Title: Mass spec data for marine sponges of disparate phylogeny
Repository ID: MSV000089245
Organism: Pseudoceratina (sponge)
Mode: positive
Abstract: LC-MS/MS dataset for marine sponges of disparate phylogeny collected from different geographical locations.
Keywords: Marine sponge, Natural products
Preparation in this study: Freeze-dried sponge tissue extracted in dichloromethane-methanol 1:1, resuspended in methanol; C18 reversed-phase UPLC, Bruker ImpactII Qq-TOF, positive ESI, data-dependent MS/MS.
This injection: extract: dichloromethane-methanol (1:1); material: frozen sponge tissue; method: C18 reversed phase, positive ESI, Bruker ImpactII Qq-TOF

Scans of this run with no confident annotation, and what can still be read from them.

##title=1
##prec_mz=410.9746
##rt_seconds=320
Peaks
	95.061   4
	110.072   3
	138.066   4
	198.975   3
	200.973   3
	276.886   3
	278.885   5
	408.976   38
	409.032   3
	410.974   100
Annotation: Likely inorganic or metal-containing ion.

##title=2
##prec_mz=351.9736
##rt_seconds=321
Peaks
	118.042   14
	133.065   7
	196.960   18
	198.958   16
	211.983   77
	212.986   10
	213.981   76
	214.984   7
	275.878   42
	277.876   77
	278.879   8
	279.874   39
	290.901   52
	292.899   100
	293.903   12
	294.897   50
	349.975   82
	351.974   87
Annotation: Likely inorganic or metal-containing ion.

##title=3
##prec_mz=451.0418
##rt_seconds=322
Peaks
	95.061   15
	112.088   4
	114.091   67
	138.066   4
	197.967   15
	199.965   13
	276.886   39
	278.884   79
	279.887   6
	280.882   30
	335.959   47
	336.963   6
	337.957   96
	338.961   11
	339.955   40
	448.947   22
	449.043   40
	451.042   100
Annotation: Likely inorganic or metal-containing ion.

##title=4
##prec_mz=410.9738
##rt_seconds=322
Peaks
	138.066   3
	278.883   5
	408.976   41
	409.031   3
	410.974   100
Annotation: Likely inorganic or metal-containing ion.

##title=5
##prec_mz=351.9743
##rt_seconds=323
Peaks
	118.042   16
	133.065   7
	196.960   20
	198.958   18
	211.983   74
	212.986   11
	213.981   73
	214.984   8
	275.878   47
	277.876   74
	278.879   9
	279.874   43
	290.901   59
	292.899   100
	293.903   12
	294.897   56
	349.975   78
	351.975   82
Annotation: Likely inorganic or metal-containing ion.

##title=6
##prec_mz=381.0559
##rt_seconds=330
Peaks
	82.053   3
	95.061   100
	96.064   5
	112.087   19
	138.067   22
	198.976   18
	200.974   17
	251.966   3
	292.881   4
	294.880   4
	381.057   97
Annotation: Likely COc1ccc(CC(=NO)C(=O)NCCc2c[nH]cn2)cc1Br (C15H17BrN4O3, [M+H]+).
Candidates for C15H17BrN4O3 [M+H]+, with the chance of each: COc1ccc(CC(=NO)C(=O)NCCc2c[nH]cn2)cc1Br 0.76 | other 0.24
Fragment ions: m/z 95.061 C5H7N2+ (piece *CCc1c[nH]cn1) | m/z 112.087 C5H10N3+ (piece *NCCc1c[nH]cn1) | m/z 138.067 C6H8N3O+ (piece *C(=O)NCCc1c[nH]cn1) | m/z 198.976 C8H8BrO+ (piece *Cc1ccc(OC)c(Br)c1) | m/z 381.057 C15H18BrN4O3+ precursor

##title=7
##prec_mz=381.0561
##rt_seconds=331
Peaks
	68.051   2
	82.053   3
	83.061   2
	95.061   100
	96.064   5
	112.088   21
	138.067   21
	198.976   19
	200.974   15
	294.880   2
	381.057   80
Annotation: Likely COc1ccc(CC(=NO)C(=O)NCCc2c[nH]cn2)cc1Br (C15H17BrN4O3, [M+H]+).
Candidates for C15H17BrN4O3 [M+H]+, with the chance of each: COc1ccc(CC(=NO)C(=O)NCCc2c[nH]cn2)cc1Br 0.76 | other 0.24
Fragment ions: m/z 95.061 C5H7N2+ (piece *CCc1c[nH]cn1) | m/z 112.088 C5H10N3+ (piece *NCCc1c[nH]cn1) | m/z 138.067 C6H8N3O+ (piece *C(=O)NCCc1c[nH]cn1) | m/z 198.976 C8H8BrO+ (piece *Cc1ccc(OC)c(Br)c1) | m/z 381.057 C15H18BrN4O3+ precursor

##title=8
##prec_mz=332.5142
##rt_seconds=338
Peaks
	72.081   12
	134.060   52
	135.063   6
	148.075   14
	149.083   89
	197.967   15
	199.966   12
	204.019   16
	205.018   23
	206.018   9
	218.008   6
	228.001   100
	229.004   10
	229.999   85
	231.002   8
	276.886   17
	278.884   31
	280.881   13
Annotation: By mass alone: 72.081 C4H10N+. Formula: undetermined. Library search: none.

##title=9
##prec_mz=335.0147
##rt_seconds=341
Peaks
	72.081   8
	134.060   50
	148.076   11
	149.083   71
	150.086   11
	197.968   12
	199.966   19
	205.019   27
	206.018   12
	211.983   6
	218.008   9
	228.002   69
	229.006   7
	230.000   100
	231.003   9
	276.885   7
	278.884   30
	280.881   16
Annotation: By mass alone: 72.081 C4H10N+. Formula candidates: C10H12F3KN2O3P+ 0.08. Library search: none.

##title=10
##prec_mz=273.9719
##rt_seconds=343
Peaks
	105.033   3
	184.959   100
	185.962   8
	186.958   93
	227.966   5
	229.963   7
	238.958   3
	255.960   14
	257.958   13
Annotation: Likely inorganic or metal-containing ion.

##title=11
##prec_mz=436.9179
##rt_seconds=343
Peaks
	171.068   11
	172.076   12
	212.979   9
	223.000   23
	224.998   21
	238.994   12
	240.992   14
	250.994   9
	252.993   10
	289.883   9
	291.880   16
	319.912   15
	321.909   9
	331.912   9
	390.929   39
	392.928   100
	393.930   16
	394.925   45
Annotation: Mass differences fit CO2 to 392.928. Formula: undetermined. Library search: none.

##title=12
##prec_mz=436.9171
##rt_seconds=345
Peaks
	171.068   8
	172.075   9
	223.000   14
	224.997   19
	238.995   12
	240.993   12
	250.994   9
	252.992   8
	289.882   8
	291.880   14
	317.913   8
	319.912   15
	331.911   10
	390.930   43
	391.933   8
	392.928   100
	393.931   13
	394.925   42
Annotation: Mass differences fit CO2 to 392.928. Formula: undetermined. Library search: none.

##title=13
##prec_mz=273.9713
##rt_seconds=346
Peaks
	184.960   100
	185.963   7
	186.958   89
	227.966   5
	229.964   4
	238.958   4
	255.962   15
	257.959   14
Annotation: Likely inorganic or metal-containing ion.

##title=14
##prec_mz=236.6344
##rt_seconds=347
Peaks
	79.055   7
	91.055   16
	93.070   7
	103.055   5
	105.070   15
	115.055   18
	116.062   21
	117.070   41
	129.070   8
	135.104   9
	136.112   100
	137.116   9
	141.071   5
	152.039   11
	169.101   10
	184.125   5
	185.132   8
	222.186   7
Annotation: Formula: undetermined. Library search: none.

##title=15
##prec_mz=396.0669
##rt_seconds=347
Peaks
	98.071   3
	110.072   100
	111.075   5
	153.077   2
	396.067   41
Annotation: C15H19BrN5O3+; most likely C15H18BrN5O3 as [M+H]+. No structure assigned.
Candidates for C15H18BrN5O3 [M+H]+, with the chance of each: COc1ccc(CC(=NO)C(=O)NCCc2c[nH]c(=N)[nH]2)cc1Br (in silico) 0.14 | other 0.86
Fragment ions: m/z 110.072 C5H8N3+ | m/z 396.067 C15H19BrN5O3+ precursor

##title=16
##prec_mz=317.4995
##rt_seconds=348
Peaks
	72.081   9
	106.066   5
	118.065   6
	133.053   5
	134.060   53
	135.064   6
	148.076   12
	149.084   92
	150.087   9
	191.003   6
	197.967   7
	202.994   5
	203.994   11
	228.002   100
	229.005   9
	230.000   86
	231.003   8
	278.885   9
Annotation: By mass alone: 106.066 C7H8N+, 72.081 C4H10N+. Formula: undetermined. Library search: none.

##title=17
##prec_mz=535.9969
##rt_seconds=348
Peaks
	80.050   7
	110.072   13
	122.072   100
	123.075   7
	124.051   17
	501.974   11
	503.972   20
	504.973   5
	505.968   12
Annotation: Mass differences fit CH4O to 503.972. By mass alone: 80.050 C5H6N+. Formula: undetermined. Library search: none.

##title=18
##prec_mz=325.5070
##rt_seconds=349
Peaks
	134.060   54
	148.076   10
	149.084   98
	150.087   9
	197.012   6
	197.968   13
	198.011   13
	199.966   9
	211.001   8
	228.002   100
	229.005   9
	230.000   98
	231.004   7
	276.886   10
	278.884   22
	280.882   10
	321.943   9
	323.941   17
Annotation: Formula: undetermined. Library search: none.

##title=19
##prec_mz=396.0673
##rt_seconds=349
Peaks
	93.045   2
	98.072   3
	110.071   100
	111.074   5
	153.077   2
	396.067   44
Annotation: C15H19BrN5O3+; most likely C15H18BrN5O3 as [M+H]+. No structure assigned.
Candidates for C15H18BrN5O3 [M+H]+, with the chance of each: COc1ccc(CC(=NO)C(=O)NCCc2c[nH]c(=N)[nH]2)cc1Br (in silico) 0.14 | other 0.86
Fragment ions: m/z 110.071 C5H8N3+ | m/z 396.067 C15H19BrN5O3+ precursor

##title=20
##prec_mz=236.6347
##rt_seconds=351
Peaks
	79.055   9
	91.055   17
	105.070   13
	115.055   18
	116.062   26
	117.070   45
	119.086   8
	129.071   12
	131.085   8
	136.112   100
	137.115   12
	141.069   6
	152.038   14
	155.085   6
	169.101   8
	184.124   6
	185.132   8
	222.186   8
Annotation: Formula: undetermined. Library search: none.

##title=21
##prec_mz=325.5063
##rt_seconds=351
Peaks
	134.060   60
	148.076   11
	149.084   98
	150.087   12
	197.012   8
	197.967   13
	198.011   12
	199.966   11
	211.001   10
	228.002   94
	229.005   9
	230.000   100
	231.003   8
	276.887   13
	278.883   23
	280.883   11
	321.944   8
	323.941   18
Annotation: Formula: undetermined. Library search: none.

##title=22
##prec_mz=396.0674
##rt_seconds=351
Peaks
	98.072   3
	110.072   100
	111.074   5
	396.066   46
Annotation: C15H19BrN5O3+; most likely C15H18BrN5O3 as [M+H]+. No structure assigned.
Candidates for C15H18BrN5O3 [M+H]+, with the chance of each: COc1ccc(CC(=NO)C(=O)NCCc2c[nH]c(=N)[nH]2)cc1Br (in silico) 0.14 | other 0.86
Fragment ions: m/z 110.072 C5H8N3+ | m/z 396.066 C15H19BrN5O3+ precursor

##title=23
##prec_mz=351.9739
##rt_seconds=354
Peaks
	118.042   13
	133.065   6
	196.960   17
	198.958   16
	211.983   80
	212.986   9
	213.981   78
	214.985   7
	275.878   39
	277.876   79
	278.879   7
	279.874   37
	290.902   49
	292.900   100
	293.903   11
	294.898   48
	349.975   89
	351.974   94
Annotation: Likely inorganic or metal-containing ion.

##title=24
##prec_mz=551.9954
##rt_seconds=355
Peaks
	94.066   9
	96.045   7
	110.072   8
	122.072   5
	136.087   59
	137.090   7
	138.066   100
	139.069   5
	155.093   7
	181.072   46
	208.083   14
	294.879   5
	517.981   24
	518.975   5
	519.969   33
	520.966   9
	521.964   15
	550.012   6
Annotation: Mass differences fit CH4O to 519.969. By mass alone: 94.066 C6H8N+. Formula: undetermined. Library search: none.

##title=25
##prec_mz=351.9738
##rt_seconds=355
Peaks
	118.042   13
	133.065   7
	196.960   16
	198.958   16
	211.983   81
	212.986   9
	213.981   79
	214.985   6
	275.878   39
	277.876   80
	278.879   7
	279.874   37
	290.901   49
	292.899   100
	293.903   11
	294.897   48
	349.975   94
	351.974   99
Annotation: Likely inorganic or metal-containing ion.
